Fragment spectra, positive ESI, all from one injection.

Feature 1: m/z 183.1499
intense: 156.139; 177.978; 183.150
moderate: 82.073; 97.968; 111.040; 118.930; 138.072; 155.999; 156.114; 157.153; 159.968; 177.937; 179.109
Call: Likely formula C10H18N2O ([M+H]+, ion C10H19N2O+). This scan alone may not settle the call. Retention 183 s.
Fragment ions: 183.150 precursor; 156.139 C9H18NO+ loss of HCN

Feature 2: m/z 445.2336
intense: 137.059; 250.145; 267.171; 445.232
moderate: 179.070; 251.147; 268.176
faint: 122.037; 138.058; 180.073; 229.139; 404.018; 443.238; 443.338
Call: Tentatively JBIR-94, COc1cc(CCC(=O)NCCCCNC(=O)CCc2ccc(O)c(OC)c2)ccc1O (C24H32N2O6, [M+H]+). Retention 187 s.
Fragment ions: 445.232 precursor; 267.171 C14H23N2O3+; 179.070 C10H11O3+; 137.059 C8H9O2+
Structure candidates for C24H32N2O6 [M+H]+, most likely first: JBIR-94, COc1cc(CCC(=O)NCCCCNC(=O)CCc2ccc(O)c(OC)c2)ccc1O, p=0.65; none of these, p=0.35

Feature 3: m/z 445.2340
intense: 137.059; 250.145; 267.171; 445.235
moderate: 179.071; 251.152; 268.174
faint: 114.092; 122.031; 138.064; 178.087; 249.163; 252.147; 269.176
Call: Tentatively JBIR-94, COc1cc(CCC(=O)NCCCCNC(=O)CCc2ccc(O)c(OC)c2)ccc1O (C24H32N2O6, [M+H]+). Class: Phenols. Retention 188 s.
Fragment ions: 445.235 precursor; 267.171 C14H23N2O3+; 251.152 C14H21NO3+•; 250.145 C17H18N2+•; 137.059 C8H9O2+; 114.092 C6H12NO+
Structure candidates for C24H32N2O6 [M+H]+, most likely first: JBIR-94, COc1cc(CCC(=O)NCCCCNC(=O)CCc2ccc(O)c(OC)c2)ccc1O, p=0.65; none of these, p=0.35

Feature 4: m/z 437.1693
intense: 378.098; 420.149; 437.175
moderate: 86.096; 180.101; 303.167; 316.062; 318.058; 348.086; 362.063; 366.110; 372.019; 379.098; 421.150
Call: By mass alone: 86.096 C5H12N+. Retention 190 s.

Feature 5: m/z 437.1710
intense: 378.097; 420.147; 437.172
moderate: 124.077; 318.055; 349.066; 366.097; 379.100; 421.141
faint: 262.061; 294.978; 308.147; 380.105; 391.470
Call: Tentative composition C24H25N2O6+. This scan alone may not settle the call. Retention 191 s.

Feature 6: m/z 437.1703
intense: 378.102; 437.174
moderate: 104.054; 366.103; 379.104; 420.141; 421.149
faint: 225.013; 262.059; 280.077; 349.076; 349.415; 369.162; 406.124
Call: Precursor loses NH3 to 420.141. Retention 192 s.

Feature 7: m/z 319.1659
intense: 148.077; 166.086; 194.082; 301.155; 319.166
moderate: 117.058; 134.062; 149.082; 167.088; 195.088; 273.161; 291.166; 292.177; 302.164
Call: Ion formula C17H23N2O4+; adduct and structure open. This scan alone may not settle the call. Retention 193 s.

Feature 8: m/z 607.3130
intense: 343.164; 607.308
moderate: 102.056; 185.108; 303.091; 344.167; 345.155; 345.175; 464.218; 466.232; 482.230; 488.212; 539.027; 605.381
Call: Tentative composition C33H43N4O7+. Retention 193 s.
Fragment ions: 607.308 precursor; 466.232 C26H32N3O5+; 464.218 C26H30N3O5+; 345.175 C14H25N4O6+; 345.155 C17H21N4O4+; 343.164 C19H23N2O4+; 185.108 C12H13N2+
Structure candidates, most likely first: C=CC1=C(C)C(C(O)c2[nH]c(Cc3[nH]c(CC4NC(=O)C(CC)=C4C)c(C)c3CCC(=O)O)c(CCC(=O)O)c2C)NC1=O as [M+H]+ (in silico), p=0.04; CC(C)(C)OC(=O)CN(CCN1CCOCC1)Cc1ccc(C(=O)Oc2cccc3c2CN(C2CCC(=O)NC2=O)C3)cc1 as [M+H]+, p=0.03; CCC(NC(=O)C(CC(C)C)NC(=O)OCc1ccccc1)C(=O)C(=O)NCC(O)c1cccc(Oc2ccccc2)c1 as [M+NH4]+, p=0.03; none of these, p=0.90

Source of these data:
Source: Homo sapiens
Mass spectrometer: impact
Material: feces
Time: day 2
Extract: ethanol-water (9:1)
Clinical group: healthy
Method: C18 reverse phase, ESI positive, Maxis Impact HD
Project: Malawi Legume Study
